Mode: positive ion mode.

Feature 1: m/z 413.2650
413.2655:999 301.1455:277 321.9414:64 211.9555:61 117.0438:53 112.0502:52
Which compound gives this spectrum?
Best ion formula, uncertain: C24H38NaO4+. This scan alone may not settle the call. RT = 0.4 min

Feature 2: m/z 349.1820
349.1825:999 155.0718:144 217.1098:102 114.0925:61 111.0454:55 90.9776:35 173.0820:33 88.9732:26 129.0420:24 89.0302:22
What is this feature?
Fragments with one fitting formula: 155.0718 C8H11O3+, 114.0925 C6H12NO+, 111.0454 C6H7O2+. RT = 2.0 min

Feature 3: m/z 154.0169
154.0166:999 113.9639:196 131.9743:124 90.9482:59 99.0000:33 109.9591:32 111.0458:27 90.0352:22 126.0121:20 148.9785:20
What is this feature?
C6H5ClN3+; most likely C6H4ClN3 as [M+H]+. No structure assigned. RT = 3.0 min

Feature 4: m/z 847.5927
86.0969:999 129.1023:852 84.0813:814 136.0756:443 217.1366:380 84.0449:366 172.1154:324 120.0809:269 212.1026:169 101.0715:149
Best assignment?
Fragments with one fitting formula: 120.0809 C8H10N+, 101.0715 C4H9N2O+, 86.0969 C5H12N+, 84.0813 C5H10N+, 84.0449 C4H6NO+. Commonly read as 120.0809 (phenylalanine immonium), 86.0969 (leucine or isoleucine immonium), 84.0813 (lysine or pipecolate immonium), though other structures fit. RT = 3.5 min

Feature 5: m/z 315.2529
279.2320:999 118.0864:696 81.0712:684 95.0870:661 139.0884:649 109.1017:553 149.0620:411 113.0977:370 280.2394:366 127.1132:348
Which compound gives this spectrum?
C18H35O4+; most likely C18H34O4 as [M+H]+. No structure assigned. RT = 4.8 min.
Peaks:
  81.0712 C6H9+
  95.0870 C7H11+
  109.1017 C8H13+
  127.1132 C8H15O+ (loss of C10H20O3)
  279.2320 C18H31O2+ (loss of 2 H2O)

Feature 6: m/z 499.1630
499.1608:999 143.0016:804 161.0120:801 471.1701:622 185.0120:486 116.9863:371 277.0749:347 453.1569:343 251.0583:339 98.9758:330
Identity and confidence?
Precursor loses CO to 471.1701, CH2O2 to 453.1569. RT = 5.4 min

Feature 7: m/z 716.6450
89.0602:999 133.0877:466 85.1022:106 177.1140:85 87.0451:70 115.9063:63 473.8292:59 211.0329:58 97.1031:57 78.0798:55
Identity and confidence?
Fragments with one fitting formula: 89.0602 C4H9O2+, 87.0451 C4H7O2+, 85.1022 C6H13+. Commonly read as 89.0602 (polyethylene glycol unit), though other structures fit. RT = 6.4 min

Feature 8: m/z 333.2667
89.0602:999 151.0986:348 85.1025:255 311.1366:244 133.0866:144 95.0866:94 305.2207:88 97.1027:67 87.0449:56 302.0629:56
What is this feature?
Fragments with one fitting formula: 95.0866 C7H11+, 89.0602 C4H9O2+, 87.0449 C4H7O2+, 85.1025 C6H13+. Commonly read as 89.0602 (polyethylene glycol unit), though other structures fit. RT = 7.4 min

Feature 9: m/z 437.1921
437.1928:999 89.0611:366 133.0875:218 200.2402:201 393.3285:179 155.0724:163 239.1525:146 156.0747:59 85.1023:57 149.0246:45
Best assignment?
Fragments with one fitting formula: 133.0875 C6H13O3+, 89.0611 C4H9O2+, 85.1023 C6H13+. Commonly read as 133.0875 (polyethylene glycol unit), 89.0611 (polyethylene glycol unit), though other structures fit. RT = 8.1 min

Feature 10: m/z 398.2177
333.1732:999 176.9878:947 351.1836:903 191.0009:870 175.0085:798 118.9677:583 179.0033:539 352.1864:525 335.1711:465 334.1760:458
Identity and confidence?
Unassigned. RT = 8.2 min

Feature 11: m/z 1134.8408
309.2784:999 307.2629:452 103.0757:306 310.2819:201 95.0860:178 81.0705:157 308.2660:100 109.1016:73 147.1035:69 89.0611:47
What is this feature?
Fragments with one fitting formula: 109.1016 C8H13+, 95.0860 C7H11+, 81.0705 C6H9+. RT = 9.3 min

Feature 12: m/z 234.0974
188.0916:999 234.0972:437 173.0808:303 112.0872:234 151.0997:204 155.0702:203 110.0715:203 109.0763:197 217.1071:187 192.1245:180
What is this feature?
Tentative formulas, best first: C9H16NO6+ (score 0.53, explains 37%). If right, neutral C9H15NO6, [M+H]+. Under C9H16NO6+: assigned ions: 188.0916 C8H14NO4+, 173.0808 C8H13O4+, 155.0702 C8H11O3+. Precursor loses CH2O2 to 188.0916. RT = 9.4 min

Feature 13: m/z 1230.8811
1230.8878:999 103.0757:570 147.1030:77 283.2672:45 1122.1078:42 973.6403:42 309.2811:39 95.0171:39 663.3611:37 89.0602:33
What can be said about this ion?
Fragments with one fitting formula: 147.1030 C7H15O3+, 89.0602 C4H9O2+. RT = 10.3 min

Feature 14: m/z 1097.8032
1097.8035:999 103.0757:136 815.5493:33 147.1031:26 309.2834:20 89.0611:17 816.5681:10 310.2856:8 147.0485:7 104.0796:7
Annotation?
Fragments with one fitting formula: 147.1031 C7H15O3+, 89.0611 C4H9O2+. RT = 10.4 min

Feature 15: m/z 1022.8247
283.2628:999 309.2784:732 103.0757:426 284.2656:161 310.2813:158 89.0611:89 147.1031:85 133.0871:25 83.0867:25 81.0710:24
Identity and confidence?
Fragments with one fitting formula: 147.1031 C7H15O3+, 89.0611 C4H9O2+. RT = 10.5 min

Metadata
Sample origin: Homo sapiens
Mass spectrometer: Q Exactive
Preparation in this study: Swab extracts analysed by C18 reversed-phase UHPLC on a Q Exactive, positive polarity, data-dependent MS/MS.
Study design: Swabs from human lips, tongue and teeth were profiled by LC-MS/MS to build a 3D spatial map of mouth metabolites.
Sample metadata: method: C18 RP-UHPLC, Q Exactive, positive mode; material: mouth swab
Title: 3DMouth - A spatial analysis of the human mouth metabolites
Keywords: Human, Swab, Mouth, Teeth
